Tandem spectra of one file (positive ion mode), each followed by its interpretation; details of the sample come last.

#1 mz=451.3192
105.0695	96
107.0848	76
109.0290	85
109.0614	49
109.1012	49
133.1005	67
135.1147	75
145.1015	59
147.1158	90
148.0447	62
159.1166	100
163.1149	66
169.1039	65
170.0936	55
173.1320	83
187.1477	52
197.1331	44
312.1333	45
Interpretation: The ion is C30H43O3+. RT 9.8 min.

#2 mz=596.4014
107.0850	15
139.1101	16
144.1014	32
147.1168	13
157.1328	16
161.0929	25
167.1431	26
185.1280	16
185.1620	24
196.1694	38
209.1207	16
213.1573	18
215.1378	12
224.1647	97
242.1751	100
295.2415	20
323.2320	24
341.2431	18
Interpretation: Ion formula probably C30H54N5O7+. RT 9.8 min.
Annotated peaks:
m/z 107.0850 C8H11+
m/z 144.1014 C7H14NO2+
m/z 147.1168 C11H15+
m/z 157.1328 C8H17N2O+
m/z 167.1431 C11H19O+
m/z 185.1280 C9H17N2O2+
m/z 196.1694 C12H22NO+
m/z 215.1378 C10H19N2O3+
m/z 295.2415 C22H31+
m/z 323.2320 C18H31N2O3+
m/z 341.2431 C18H33N2O4+

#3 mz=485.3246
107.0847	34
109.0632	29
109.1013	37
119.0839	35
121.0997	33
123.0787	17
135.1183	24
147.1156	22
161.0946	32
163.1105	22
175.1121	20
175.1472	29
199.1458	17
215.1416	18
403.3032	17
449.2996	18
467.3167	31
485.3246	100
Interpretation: The ion is C30H45O5+. RT 9.8 min.

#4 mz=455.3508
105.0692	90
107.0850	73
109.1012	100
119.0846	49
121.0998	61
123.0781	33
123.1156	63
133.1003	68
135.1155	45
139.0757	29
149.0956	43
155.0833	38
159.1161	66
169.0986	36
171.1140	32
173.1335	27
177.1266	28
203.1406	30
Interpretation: C30H47O3+; most likely C30H46O3 as [M+H]+. No structure assigned. RT 9.9 min.
Annotated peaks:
m/z 105.0692 C8H9+
m/z 107.0850 C8H11+
m/z 109.1012 C8H13+
m/z 119.0846 C9H11+
m/z 123.1156 C9H15+
m/z 135.1155 C10H15+
m/z 139.0757 C8H11O2+
m/z 149.0956 C10H13O+
m/z 159.1161 C12H15+
m/z 177.1266 C12H17O+

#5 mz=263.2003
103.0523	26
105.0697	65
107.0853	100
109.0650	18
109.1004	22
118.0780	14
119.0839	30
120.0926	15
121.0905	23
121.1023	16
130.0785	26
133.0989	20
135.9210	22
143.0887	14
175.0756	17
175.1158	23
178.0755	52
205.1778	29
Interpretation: Ion formula probably C17H27O2+. RT 9.9 min.

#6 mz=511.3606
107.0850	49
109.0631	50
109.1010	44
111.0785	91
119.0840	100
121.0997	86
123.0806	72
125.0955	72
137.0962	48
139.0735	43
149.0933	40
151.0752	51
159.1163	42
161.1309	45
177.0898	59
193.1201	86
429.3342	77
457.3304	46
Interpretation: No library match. No formula scored well. Fragments with one fitting formula: 159.1163 C12H15+, 151.0752 C9H11O2+, 125.0955 C8H13O+, 109.1010 C8H13+, 107.0850 C8H11+. RT 9.9 min.

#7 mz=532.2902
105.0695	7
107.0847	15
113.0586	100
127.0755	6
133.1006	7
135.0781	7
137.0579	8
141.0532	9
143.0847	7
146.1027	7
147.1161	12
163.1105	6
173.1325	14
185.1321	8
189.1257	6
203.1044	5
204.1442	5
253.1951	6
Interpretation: C29H42NO8+; most likely C29H38O8 as [M+NH4]+. No structure assigned. RT 10.0 min.
Chance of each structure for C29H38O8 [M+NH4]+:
iso-Roridine E, CC1=CC(=O)OCC23CCC(C)=CC2OC2CC(OC(=O)C=CC=CC(C(C)O)OCC1)C3(C)C21CO1: 13%
something else: 87%
Annotated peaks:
m/z 105.0695 C8H9+
m/z 107.0847 C8H11+
m/z 113.0586 C6H9O2+
m/z 127.0755 C7H11O2+
m/z 141.0532 C7H9O3+
m/z 143.0847 C11H11+
m/z 147.1161 C11H15+
m/z 163.1105 C11H15O+
m/z 173.1325 C13H17+
m/z 185.1321 C14H17+
m/z 189.1257 C13H17O+

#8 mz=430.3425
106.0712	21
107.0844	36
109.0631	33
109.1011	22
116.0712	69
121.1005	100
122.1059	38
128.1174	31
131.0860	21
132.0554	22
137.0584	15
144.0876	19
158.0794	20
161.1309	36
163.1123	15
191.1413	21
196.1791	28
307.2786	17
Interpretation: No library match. No formula scored well. Fragments with one fitting formula: 128.1174 C6H14N3+, 109.1011 C8H13+, 107.0844 C8H11+. RT 10.0 min.

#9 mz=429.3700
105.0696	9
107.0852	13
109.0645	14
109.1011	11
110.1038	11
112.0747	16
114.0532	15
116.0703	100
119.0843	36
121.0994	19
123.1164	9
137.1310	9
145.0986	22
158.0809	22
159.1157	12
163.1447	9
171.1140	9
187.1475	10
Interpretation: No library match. No formula scored well. Fragments with one fitting formula: 159.1157 C12H15+, 158.0809 C7H12NO3+, 123.1164 C9H15+, 116.0703 C5H10NO2+, 112.0747 C6H10NO+, 109.1011 C8H13+, 109.0645 C7H9O+, 107.0852 C8H11+, 105.0696 C8H9+. RT 10.0 min.

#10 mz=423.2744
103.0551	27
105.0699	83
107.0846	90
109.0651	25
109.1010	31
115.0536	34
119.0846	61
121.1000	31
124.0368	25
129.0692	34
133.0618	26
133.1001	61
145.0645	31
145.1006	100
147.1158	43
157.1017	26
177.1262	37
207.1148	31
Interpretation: Ion formula probably C24H39O6+. This scan alone may not settle the call. RT 10.0 min.
Annotated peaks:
m/z 105.0699 C8H9+
m/z 107.0846 C8H11+
m/z 109.0651 C7H9O+
m/z 109.1010 C8H13+
m/z 115.0536 C9H7+
m/z 119.0846 C9H11+
m/z 129.0692 C10H9+
m/z 145.0645 C10H9O+
m/z 145.1006 C11H13+
m/z 147.1158 C11H15+
m/z 177.1262 C12H17O+
m/z 207.1148 C16H15+

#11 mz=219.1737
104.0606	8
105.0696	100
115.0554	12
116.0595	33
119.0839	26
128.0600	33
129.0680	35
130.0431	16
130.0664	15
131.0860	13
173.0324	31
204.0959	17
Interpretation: Ion formula probably C15H23O+. Much of the strong signal is not assigned to this ion. RT 10.0 min.

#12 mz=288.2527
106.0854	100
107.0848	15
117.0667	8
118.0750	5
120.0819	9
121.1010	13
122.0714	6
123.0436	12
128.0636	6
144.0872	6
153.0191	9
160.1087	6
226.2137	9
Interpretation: C16H34NO3+; most likely C16H33NO3 as [M+H]+. No structure assigned. RT 10.1 min.
Chance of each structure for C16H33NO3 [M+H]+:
Lauryl diethanolamide, CCCCCCCCCCCC(=O)N(CCO)CCO: 44%
N-[2-(2-hydroxyethoxy)ethyl]dodecanamide, CCCCCCCCCCCC(=O)NCCOCCO: 16%
something else: 40%
Annotated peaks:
m/z 106.0854 C4H12NO2+
m/z 107.0848 C8H11+

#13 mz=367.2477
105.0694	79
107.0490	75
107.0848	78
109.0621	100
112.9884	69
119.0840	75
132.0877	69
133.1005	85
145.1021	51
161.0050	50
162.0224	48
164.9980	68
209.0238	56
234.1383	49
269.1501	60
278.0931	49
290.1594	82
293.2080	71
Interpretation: Ion formula probably C21H35O5+. This scan alone may not settle the call. Much of the strong signal is not assigned to this ion. RT 10.1 min.

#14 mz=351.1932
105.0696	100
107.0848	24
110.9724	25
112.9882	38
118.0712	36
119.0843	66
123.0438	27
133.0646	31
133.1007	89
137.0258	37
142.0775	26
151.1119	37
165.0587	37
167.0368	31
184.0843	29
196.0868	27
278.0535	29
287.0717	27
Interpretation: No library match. No formula scored well. Fragments with one fitting formula: 123.0438 C7H7O2+, 107.0848 C8H11+, 105.0696 C8H9+. RT 10.1 min.

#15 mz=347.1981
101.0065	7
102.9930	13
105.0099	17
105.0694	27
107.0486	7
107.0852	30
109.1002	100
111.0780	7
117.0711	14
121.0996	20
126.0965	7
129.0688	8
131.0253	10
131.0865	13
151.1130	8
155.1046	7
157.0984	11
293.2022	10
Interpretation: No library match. No formula scored well. Fragments with one fitting formula: 129.0688 C10H9+, 109.1002 C8H13+, 107.0852 C8H11+, 107.0486 C7H7O+, 105.0694 C8H9+. RT 10.1 min.

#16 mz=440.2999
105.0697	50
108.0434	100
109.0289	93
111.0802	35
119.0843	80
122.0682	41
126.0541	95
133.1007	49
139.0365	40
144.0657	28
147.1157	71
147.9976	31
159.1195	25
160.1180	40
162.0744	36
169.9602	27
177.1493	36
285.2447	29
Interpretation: Ion formula probably C24H42NO6+. RT 10.2 min.
Annotated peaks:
m/z 105.0697 C8H9+
m/z 111.0802 C7H11O+
m/z 119.0843 C9H11+
m/z 147.1157 C11H15+
m/z 162.0744 C6H12NO4+
m/z 285.2447 C20H31N+•

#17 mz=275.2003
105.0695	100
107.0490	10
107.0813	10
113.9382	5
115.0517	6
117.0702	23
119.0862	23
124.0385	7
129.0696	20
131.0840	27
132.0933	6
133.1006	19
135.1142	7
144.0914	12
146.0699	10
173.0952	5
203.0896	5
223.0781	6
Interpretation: The ion is C18H27O2+. This scan alone may not settle the call. RT 10.2 min.
Annotated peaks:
m/z 105.0695 C8H9+
m/z 107.0490 C7H7O+
m/z 117.0702 C9H9+
m/z 129.0696 C10H9+
m/z 131.0840 C10H11+
m/z 173.0952 C12H13O+

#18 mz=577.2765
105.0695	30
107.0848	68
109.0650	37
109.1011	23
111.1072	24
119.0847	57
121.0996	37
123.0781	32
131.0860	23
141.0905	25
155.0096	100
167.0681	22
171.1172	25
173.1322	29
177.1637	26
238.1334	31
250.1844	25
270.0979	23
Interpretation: Ion formula probably C32H42NaO8+. RT 10.3 min.
Annotated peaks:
m/z 105.0695 C8H9+
m/z 107.0848 C8H11+
m/z 109.0650 C7H9O+
m/z 109.1011 C8H13+
m/z 119.0847 C9H11+
m/z 123.0781 C6H12NaO+
m/z 141.0905 C8H13O2+
m/z 173.1322 C13H17+
m/z 177.1637 C13H21+
m/z 238.1334 C17H18O+•

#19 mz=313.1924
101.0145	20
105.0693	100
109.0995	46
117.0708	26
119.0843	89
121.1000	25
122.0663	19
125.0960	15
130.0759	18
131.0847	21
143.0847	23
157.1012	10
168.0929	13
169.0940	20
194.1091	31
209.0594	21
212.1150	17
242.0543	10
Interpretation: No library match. No formula scored well. Fragments with one fitting formula: 143.0847 C11H11+, 131.0847 C10H11+, 125.0960 C8H13O+, 119.0843 C9H11+, 105.0693 C8H9+. RT 10.3 min.

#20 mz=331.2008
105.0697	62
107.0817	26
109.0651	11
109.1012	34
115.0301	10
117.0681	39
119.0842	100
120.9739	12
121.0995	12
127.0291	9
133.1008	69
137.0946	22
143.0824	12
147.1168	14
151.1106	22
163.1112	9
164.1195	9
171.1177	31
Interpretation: Ion formula probably C19H27N2O3+. RT 10.3 min.
Annotated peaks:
m/z 105.0697 C8H9+
m/z 107.0817 C3H11N2O2+
m/z 109.0651 C7H9O+
m/z 109.1012 C8H13+
m/z 119.0842 C9H11+
m/z 137.0946 C9H13O+
m/z 147.1168 C11H15+
m/z 151.1106 C10H15O+
m/z 163.1112 C11H15O+

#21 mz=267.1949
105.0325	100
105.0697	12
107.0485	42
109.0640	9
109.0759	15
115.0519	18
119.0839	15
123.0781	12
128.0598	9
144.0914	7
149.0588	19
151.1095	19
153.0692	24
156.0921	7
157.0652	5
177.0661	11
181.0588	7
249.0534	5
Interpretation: Ion formula probably C16H27O3+. RT 10.4 min.
Annotated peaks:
m/z 105.0325 C7H5O+
m/z 105.0697 C8H9+
m/z 107.0485 C7H7O+
m/z 109.0640 C7H9O+

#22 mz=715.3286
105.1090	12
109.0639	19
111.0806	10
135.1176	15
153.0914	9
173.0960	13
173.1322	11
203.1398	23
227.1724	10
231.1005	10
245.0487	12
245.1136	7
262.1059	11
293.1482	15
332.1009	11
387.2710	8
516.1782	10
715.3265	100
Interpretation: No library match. No formula scored well. Fragments with one fitting formula: 173.1322 C13H17+, 109.0639 C7H9O+. RT 10.4 min.

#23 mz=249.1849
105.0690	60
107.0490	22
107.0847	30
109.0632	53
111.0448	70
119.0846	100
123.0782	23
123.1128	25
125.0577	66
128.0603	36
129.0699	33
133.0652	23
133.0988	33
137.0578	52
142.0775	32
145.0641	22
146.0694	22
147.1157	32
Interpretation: Ion formula probably C16H25O2+. This scan alone may not settle the call. RT 10.4 min.

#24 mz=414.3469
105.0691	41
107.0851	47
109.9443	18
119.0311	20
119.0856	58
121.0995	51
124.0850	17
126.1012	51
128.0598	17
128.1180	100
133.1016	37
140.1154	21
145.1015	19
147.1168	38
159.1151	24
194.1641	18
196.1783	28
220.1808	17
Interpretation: Ion formula probably C26H44N3O+. RT 10.4 min.
Chance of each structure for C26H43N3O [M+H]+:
CC1(C)CCCC2(C)C3=C(CCC12)C1(C)CCC2(C)NC(N)=NCC2C1(C)CC3O: 11%
CC1(C)CCCC2(C)C3C(=CCC12)C1(C)CCC2(C)NC(=N)NCC2C1(C)CC3O: 8%
CC1C2CCC3C4CC=C5CC(N(C)C(=O)N(C)C)CCC5(C)C4CCC32CN1C: 5%
something else: 76%
Annotated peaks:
m/z 105.0691 C8H9+
m/z 107.0851 C8H11+
m/z 119.0856 C9H11+
m/z 126.1012 C6H12N3+
m/z 128.1180 C6H14N3+
m/z 147.1168 C11H15+
m/z 159.1151 C12H15+
m/z 194.1641 C11H20N3+
m/z 220.1808 C15H24O+•

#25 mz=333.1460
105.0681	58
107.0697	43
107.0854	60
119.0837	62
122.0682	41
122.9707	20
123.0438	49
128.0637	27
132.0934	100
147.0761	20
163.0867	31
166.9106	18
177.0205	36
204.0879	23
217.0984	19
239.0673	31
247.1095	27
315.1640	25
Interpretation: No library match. No formula scored well. Fragments with one fitting formula: 147.0761 C5H11N2O3+, 123.0438 C7H7O2+, 107.0854 C8H11+, 107.0697 C4H11O3+. RT 10.5 min.

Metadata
Organism or sample type: Oldenlandia diffusa
MS platform: 6545 Q-TOF LC/MS
Preparation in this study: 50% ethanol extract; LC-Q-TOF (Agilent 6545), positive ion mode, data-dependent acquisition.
Study design: Herbal medicine extract of Oldenlandia diffusa (BHSSC) was prepared with 50% ethanol and profiled by LC-Q-TOF in positive ion mode. Five replicate data-dependent acquisition runs are provided with no comparison groups.
Extract: 50% ethanol
Material: herbal medicine (traditional Chinese medicine) extract
Study: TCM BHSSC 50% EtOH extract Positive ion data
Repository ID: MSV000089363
